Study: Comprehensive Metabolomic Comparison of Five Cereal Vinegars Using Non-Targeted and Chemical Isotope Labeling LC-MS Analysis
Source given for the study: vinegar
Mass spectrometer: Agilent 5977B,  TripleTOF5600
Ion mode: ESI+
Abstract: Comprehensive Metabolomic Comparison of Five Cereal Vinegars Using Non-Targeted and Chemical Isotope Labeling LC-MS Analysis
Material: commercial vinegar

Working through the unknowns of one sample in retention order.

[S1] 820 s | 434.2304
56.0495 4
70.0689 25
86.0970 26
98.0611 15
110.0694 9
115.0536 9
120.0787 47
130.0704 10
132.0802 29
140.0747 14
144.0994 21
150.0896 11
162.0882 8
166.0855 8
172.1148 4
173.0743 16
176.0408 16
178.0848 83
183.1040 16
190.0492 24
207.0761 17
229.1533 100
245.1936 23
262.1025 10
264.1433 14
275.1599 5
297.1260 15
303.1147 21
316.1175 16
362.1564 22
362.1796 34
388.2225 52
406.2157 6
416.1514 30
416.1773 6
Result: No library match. No confident formula. Low-mass fragments fit 98.0611 C5H8NO+, 86.0970 C5H12N+. Commonly read as 86.0970 (leucine or isoleucine immonium), though other structures fit.

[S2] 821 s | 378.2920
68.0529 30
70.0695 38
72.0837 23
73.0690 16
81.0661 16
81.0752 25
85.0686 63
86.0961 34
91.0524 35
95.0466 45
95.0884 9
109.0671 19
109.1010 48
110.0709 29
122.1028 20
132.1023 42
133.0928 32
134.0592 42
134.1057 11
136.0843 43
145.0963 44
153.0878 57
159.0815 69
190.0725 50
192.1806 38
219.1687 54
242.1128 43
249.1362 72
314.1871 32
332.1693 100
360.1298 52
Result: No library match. No confident formula. Low-mass fragments fit 145.0963 C6H13N2O2+, 110.0709 C5H8N3+, 109.1010 C8H13+, 86.0961 C5H12N+. Commonly read as 110.0709 (histidine immonium), 86.0961 (leucine or isoleucine immonium), though other structures fit.

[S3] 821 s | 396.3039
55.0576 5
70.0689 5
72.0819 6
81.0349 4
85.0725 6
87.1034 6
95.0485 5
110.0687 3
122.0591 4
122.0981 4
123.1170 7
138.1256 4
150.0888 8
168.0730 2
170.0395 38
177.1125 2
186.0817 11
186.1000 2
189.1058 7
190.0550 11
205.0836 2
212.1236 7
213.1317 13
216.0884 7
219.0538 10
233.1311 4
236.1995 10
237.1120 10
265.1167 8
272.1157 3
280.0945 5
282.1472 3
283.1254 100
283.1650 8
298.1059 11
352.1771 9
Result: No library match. No confident formula. Low-mass fragments fit 123.1170 C9H15+, 72.0819 C4H10N+.

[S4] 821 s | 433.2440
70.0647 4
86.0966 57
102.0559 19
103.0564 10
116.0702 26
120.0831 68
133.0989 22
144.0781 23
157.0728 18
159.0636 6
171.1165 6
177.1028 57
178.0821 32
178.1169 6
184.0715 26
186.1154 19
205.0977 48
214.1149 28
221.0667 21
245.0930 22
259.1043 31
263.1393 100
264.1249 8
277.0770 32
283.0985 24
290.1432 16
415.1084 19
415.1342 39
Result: Tentative composition C22H33N4O5+.
Assigned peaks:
86.0966 C5H12N+
102.0559 C4H8NO2+
116.0702 C5H10NO2+
157.0728 C5H9N4O2+
171.1165 C13H15+
177.1028 C10H13N2O+
178.0821 C5H12N3O4+
184.0715 C7H10N3O3+
186.1154 C12H14N2+•
205.0977 C11H13N2O2+
221.0667 C9H9N4O3+
245.0930 C13H13N2O3+
259.1043 C9H15N4O5+
263.1393 C14H19N2O3+
264.1249 C14H18NO4+
290.1432 C19H18N2O+•

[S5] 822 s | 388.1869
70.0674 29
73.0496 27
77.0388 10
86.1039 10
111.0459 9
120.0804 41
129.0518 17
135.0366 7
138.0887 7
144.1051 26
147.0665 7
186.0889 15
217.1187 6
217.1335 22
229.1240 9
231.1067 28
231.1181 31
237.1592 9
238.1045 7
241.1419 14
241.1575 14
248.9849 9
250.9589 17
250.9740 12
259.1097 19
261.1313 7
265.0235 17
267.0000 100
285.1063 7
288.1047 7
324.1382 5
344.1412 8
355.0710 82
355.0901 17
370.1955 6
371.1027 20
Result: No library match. No confident formula. Low-mass fragments fit 120.0804 C8H10N+, 77.0388 C6H5+. Commonly read as 120.0804 (phenylalanine immonium), though other structures fit.

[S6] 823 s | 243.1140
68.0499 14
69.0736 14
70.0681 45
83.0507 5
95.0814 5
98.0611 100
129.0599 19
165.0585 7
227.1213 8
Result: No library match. No confident formula. Low-mass fragments fit 98.0611 C5H8NO+, 68.0499 C4H6N+.

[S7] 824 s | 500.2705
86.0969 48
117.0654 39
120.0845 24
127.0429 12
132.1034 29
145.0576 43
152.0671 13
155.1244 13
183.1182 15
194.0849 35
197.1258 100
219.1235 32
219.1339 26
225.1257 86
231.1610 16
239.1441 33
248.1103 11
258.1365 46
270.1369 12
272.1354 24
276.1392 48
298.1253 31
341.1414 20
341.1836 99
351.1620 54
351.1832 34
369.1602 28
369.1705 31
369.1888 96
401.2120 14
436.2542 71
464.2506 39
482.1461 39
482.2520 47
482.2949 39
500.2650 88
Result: Tentative composition C22H38N5O8+. The call may need more than this one scan.
Assigned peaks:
86.0969 C5H12N+
117.0654 C4H9N2O2+
127.0429 C9H5N+•
152.0671 C3H10N3O4+
183.1182 C14H15+
194.0849 C13H10N2+•
197.1258 C5H17N4O4+
219.1339 C9H19N2O4+
225.1257 C14H15N3+•
239.1441 C17H19O+
276.1392 C19H18NO+
298.1253 C9H20N3O8+
341.1836 C15H25N4O5+
369.1705 C20H23N3O4+•
436.2542 C21H34N5O5+
464.2506 C22H34N5O6+

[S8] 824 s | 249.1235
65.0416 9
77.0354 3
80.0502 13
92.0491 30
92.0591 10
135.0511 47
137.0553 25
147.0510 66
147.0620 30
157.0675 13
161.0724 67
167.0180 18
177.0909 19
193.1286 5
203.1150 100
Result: Tentative composition C13H17N2O3+.

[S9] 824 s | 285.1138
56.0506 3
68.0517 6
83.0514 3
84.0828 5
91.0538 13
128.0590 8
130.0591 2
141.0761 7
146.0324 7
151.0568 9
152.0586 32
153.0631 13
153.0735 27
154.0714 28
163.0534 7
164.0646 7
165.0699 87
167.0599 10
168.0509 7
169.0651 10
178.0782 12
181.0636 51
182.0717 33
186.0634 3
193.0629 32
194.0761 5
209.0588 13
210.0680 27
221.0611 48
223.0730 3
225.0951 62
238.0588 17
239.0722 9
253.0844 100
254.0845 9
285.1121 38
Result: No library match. No confident formula. Neutral losses: C5H8O4 to 153.0735. Low-mass fragments fit 91.0538 C7H7+.

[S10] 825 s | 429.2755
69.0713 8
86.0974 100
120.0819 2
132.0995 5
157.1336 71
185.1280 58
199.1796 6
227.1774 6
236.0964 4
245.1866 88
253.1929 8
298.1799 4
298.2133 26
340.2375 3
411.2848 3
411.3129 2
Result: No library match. Formula candidates: C25H37N2O4+ (score 0.12, explains 82%). Low-mass fragments fit 86.0974 C5H12N+. Commonly read as 86.0974 (leucine or isoleucine immonium), though other structures fit.

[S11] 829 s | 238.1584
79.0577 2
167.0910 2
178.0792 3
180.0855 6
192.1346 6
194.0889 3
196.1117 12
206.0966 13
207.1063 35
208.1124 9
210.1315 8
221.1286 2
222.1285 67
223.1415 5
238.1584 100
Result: Likely formula C17H19N ([M+H]+, ion C17H20N+).
Assigned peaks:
196.1117 C14H14N+
222.1285 C16H16N+
238.1584 C17H20N+ (precursor)

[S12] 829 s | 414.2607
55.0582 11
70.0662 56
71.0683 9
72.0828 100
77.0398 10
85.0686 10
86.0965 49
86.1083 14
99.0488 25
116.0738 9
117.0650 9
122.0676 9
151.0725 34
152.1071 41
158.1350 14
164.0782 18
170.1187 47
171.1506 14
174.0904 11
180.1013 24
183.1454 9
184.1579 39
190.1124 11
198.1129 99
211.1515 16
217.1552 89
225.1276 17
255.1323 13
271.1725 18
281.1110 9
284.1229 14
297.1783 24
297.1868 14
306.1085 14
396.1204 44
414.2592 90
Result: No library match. No confident formula. Low-mass fragments fit 171.1506 C9H19N2O+, 170.1187 C9H16NO2+, 117.0650 C4H9N2O2+, 86.0965 C5H12N+, 77.0398 C6H5+, 70.0662 C4H8N+. Commonly read as 86.0965 (leucine or isoleucine immonium), 70.0662 (proline immonium), though other structures fit.

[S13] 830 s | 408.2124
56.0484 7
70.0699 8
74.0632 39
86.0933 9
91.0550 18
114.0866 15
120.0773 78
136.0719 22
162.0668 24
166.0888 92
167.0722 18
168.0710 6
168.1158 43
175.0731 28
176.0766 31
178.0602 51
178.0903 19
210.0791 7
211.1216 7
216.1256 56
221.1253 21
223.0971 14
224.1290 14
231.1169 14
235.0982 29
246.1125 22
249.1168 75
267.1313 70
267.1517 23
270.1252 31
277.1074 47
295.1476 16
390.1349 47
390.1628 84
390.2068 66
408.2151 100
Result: Tentative composition C20H30N3O6+.
Assigned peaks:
91.0550 C7H7+
120.0773 C3H10N3O2+
136.0719 C3H10N3O3+
162.0668 C8H8N3O+
167.0722 C12H9N+•
175.0731 C9H9N3O+•
178.0602 C8H8N3O2+
216.1256 C13H16N2O+•
223.0971 C12H15O4+
224.1290 C12H18NO3+
231.1169 C18H15+
235.0982 C13H15O4+
246.1125 C14H16NO3+
249.1168 C17H15NO+•
270.1252 C17H18O3+•
277.1074 C15H17O5+
408.2151 C20H30N3O6+ (precursor)

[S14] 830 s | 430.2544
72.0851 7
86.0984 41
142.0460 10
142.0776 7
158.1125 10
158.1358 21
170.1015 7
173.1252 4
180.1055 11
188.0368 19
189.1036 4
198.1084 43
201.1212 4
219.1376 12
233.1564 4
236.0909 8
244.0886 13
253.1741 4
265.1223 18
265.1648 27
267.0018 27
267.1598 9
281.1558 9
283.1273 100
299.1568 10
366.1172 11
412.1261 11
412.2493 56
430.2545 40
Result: Tentative composition C20H36N3O7+.

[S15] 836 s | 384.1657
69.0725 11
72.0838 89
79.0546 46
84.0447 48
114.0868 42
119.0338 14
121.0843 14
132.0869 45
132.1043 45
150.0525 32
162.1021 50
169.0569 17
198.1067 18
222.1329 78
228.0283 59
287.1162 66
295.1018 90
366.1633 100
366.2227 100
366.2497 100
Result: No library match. No confident formula. Low-mass fragments fit 84.0447 C4H6NO+, 79.0546 C6H7+. Commonly read as 84.0447 (glutamate or glutamine fragment), though other structures fit.

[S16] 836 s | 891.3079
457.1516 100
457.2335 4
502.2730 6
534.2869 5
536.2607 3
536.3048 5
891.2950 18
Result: Likely formula C22H26O9 ([2M+Na]+, ion C44H52NaO18+). Another ion of the same compound would help confirm this.
Assigned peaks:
457.2335 C28H34NaO4+
